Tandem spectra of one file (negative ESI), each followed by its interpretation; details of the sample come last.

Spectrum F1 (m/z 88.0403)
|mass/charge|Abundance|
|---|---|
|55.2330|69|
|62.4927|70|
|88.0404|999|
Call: Ion formula probably C3H6NO2-. A better scan would help confirm this. Observed at 8.7 min. Energy setting: 40.

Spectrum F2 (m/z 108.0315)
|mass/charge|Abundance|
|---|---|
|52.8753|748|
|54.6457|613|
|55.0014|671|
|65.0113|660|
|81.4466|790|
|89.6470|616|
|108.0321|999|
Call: Ion formula C3H2N5-; adduct and structure open. Possibly formed in the source. Some main peaks are unassigned, so the spectrum may be mixed. Observed at 9.8 min. Energy setting: 40.

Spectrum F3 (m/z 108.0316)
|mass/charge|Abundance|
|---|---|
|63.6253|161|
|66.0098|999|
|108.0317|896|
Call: C3H2N5-; most likely C3H3N5 as [M-H]-. No structure assigned. A better scan would help confirm this. Estimated probability 0.89. Observed at 9.4 min. Energy setting: 40.
Structure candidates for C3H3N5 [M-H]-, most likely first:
  1,2-dicyanoguanidine, N#CN=C(N)NC#N, p=0.44
  2,4,6,7-tetrazabicyclo[3.1.1]hepta-1,4-dien-3-imine, N=c1nc2[nH]c(n1)[nH]2, p=0.10
  not listed, p=0.46

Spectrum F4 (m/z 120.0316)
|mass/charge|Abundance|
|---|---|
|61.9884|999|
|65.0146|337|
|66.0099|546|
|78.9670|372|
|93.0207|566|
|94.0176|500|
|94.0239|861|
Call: Ion formula probably C4H2N5-. Some main peaks are unassigned, so the spectrum may be mixed. Observed at 8.8 min. Energy setting: 40.

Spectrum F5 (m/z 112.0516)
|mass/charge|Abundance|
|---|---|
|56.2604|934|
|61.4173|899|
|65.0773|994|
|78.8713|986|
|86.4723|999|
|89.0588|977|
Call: Ion formula probably C4H6N3O-. Some main peaks are unassigned, so the spectrum may be mixed. Observed at 8.5 min. Energy setting: 40.

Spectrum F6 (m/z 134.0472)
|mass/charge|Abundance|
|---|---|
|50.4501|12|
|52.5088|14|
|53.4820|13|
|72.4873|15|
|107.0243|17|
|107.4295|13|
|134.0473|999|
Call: Ion formula C5H4N5-; adduct and structure open. A better scan would help confirm this. Observed at 9.1 min. Energy setting: 10.

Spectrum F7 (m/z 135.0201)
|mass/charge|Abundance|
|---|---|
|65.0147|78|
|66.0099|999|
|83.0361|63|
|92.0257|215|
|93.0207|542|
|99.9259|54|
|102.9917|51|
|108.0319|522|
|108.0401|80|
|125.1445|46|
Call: Ion formula probably C6H3N2O2-. The spectrum may be mixed. Observed at 9.4 min. Energy setting: 40.

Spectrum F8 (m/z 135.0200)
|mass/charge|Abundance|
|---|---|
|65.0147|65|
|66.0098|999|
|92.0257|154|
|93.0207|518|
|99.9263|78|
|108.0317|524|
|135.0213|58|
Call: Ion formula probably C6H3N2O2-. The spectrum may be mixed. Observed at 8.5 min. Energy setting: 40.

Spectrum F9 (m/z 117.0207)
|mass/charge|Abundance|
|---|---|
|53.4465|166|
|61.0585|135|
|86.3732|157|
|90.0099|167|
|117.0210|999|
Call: Ion formula C5HN4-; adduct and structure open. A better scan would help confirm this. Observed at 9.8 min. Energy setting: 40.

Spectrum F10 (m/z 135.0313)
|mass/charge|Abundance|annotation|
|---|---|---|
|55.0698|135||
|65.9990|199|C3NO- (C2H3N3 lost)|
|66.0097|680||
|92.0134|192||
|93.0208|667||
|108.0318|999||
|120.9839|129||
|135.0311|892|precursor|
Call: Ion formula C5H3N4O-; adduct and structure open. Estimated probability 1.00. The spectrum may be mixed. Observed at 9.3 min. Energy setting: 10.

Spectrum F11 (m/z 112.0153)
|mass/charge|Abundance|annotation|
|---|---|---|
|58.0300|112||
|68.0016|999|C2N2O-•|
|68.9960|153||
|112.0154|908|precursor|
Call: C3H2N3O2-; most likely C3H3N3O2 as [M-H]-. No structure assigned. Estimated probability 0.82. The spectrum may be mixed. Observed at 9.2 min. Energy setting: 40.

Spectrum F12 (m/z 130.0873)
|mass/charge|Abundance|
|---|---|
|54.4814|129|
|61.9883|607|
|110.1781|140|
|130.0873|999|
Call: Ion formula probably C6H12NO2-. A better scan would help confirm this. Observed at 9.1 min. Energy setting: 20.

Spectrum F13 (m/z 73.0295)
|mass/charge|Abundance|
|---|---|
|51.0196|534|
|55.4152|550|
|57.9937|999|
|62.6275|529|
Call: Ion formula C3H5O2-; adduct and structure open. Possibly formed in the source. Some main peaks are unassigned, so the spectrum may be mixed. Observed at 9.2 min. Energy setting: 20.

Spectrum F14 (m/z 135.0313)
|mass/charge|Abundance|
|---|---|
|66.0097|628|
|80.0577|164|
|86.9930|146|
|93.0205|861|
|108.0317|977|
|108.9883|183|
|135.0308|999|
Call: Ion formula C5H3N4O-; adduct and structure open. Estimated probability 1.00. The spectrum may be mixed. Observed at 8.5 min. Energy setting: 10.

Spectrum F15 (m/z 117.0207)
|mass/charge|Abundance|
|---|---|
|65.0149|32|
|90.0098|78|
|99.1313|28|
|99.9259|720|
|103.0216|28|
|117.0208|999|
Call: Likely inorganic or metal-containing ion. A better scan would help confirm this. Estimated probability 0.78. The spectrum may be mixed. Observed at 9.2 min. Energy setting: 40.

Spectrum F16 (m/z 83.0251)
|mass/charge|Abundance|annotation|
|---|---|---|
|52.7048|16||
|66.0201|18||
|66.6387|15||
|68.0017|59|C2N2O-•|
|83.0251|999|precursor|
Call: C3H3N2O-; most likely C3H4N2O as [M-H]-. No structure assigned. A better scan would help confirm this. Estimated probability 0.86. Observed at 9.1 min. Energy setting: 40.

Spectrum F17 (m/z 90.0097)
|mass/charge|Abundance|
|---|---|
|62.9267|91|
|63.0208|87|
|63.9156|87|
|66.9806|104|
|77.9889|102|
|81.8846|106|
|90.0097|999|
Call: Likely inorganic or metal-containing ion. Estimated probability 0.65. Observed at 9.0 min. Energy setting: 40.

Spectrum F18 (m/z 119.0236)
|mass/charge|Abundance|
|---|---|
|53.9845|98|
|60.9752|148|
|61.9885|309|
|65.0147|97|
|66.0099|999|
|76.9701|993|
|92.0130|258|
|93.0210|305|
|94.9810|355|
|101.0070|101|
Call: Not annotated. The spectrum may be mixed. Observed at 8.6 min. Energy setting: 40.

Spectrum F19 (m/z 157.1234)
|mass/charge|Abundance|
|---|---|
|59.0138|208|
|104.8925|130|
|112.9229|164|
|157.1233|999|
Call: C9H17O2-; most likely C9H18O2 as [M-H]-. No structure assigned. The spectrum may be mixed. Observed at 9.4 min. Energy setting: 40.

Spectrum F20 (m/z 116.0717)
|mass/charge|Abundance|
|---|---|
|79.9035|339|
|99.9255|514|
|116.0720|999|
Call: Ion formula probably C5H10NO2-. A better scan would help confirm this. The spectrum may be mixed. Observed at 9.3 min. Energy setting: 30.

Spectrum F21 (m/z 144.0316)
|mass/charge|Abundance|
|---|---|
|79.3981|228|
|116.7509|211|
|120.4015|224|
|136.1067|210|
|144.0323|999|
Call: Ion formula C6H2N5-; adduct and structure open. A better scan would help confirm this. Observed at 9.5 min. Energy setting: 40.

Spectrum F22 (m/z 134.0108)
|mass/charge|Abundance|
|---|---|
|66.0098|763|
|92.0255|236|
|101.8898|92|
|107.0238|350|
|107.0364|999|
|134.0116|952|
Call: Unassigned. The spectrum may be mixed. Observed at 9.5 min. Energy setting: 40.

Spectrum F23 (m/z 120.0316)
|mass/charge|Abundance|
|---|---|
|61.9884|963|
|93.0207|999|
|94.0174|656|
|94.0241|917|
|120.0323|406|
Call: Ion formula probably C4H2N5-. Observed at 9.3 min. Energy setting: 40.

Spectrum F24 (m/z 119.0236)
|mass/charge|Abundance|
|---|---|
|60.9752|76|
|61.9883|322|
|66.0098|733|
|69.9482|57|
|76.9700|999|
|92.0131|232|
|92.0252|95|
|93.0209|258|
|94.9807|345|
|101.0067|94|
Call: No confident match or formula. The spectrum may be mixed. Observed at 9.5 min. Energy setting: 40.

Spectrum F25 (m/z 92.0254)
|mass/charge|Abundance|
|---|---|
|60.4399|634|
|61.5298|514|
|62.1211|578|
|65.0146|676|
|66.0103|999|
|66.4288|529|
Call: C4H2N3-; most likely C4H3N3 as [M-H]-. No structure assigned. Some main peaks are unassigned, so the spectrum may be mixed. The spectrum may be mixed. Observed at 10.0 min. Energy setting: 40.

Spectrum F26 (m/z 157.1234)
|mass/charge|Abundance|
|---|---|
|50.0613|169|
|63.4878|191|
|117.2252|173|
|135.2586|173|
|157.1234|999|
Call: Ion formula C9H17O2-; adduct and structure open. A better scan would help confirm this. The spectrum may be mixed. Observed at 8.5 min. Energy setting: 40.

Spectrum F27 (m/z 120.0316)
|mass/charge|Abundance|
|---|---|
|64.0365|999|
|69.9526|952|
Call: Ion formula C4H2N5-; adduct and structure open. A better scan would help confirm this. Some main peaks are unassigned, so the spectrum may be mixed. Observed at 9.8 min. Energy setting: 40.

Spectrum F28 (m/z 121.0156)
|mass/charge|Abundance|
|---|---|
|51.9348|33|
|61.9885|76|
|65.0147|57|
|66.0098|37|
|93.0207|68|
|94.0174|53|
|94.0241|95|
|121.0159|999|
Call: Ion formula probably C4HN4O-. The spectrum may be mixed. Observed at 9.2 min. Energy setting: 40.

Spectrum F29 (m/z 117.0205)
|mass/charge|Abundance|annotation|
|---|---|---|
|73.1515|183||
|90.0101|315|C4N3- (HCN lost)|
|117.0213|999|precursor|
Call: C5HN4-; most likely C5H2N4 as [M-H]-. No structure assigned. A better scan would help confirm this. Estimated probability 0.91. Observed at 10.0 min. Energy setting: 50.
Structure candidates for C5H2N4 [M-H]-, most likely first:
  1H-imidazole-4,5-dicarbonitrile, N#Cc1nc[nH]c1C#N, p=0.18
  not listed, p=0.82

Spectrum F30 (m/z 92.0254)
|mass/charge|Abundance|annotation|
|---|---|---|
|61.5517|103||
|65.0146|584|C3HN2- (HCN lost)|
|66.0096|529||
|83.7494|96||
|92.0253|999|precursor|
Call: C4H2N3-; most likely C4H3N3 as [M-H]-. No structure assigned. Estimated probability 0.99. Observed at 9.1 min. Energy setting: 40.

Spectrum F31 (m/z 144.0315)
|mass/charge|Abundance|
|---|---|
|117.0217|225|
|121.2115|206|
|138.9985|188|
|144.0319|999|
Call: Ion formula C6H2N5-; adduct and structure open. A better scan would help confirm this. Observed at 9.8 min. Energy setting: 40.

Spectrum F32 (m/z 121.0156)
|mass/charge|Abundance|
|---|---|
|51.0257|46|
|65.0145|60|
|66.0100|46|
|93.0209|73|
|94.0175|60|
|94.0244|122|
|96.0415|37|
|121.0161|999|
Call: Ion formula probably C4HN4O-. The spectrum may be mixed. Observed at 8.9 min. Energy setting: 40.

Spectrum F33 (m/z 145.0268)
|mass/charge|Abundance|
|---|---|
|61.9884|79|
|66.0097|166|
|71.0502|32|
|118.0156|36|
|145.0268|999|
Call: Ion formula C5HN6-; adduct and structure open. Observed at 9.3 min. Energy setting: 40.

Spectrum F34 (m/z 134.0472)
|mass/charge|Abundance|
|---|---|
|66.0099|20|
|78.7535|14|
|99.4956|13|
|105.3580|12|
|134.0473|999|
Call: Ion formula C5H4N5-; adduct and structure open. A better scan would help confirm this. Observed at 8.9 min. Energy setting: 10.

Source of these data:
Instrument: Thermo Orbitrap Exploris 120
Method: QC scan range m/z 70-160
Run type: pooled QC
Sample: chromatography: HILIC; Atlantis Premier BEH Z-HILIC Column (2.1 × 100 mm, 1.7 μm); material: Colon
Data set: Untargeted metabolomics of the colon tissues from TIGARf/f mice and TIGARf/fVil1-Cre mice
